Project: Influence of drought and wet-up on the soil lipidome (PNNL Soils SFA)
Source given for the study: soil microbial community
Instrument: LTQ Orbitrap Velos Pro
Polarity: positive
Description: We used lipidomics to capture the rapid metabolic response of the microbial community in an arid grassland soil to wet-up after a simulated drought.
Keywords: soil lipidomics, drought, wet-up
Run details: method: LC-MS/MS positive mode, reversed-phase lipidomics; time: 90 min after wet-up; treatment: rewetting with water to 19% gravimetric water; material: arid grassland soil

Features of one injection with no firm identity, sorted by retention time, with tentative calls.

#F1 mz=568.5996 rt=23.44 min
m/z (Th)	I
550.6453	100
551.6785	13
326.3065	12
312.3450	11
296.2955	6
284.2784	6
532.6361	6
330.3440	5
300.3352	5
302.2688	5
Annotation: Reads as inorganic or metal-containing ion. This scan alone may not settle the call. Confidence 0.74.

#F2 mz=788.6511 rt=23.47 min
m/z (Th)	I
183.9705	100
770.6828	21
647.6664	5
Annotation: Best ion formula, uncertain: C45H91NO7P+. This scan alone may not settle the call. Some main peaks are unassigned, so the spectrum may be mixed.

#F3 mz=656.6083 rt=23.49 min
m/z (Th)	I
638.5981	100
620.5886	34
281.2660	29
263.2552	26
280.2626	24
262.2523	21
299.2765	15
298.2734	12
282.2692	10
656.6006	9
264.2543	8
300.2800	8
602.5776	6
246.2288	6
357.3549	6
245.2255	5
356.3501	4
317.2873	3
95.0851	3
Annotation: Best ion formula, uncertain: C40H80NO5+. The selected precursor is its M+2 isotope peak.
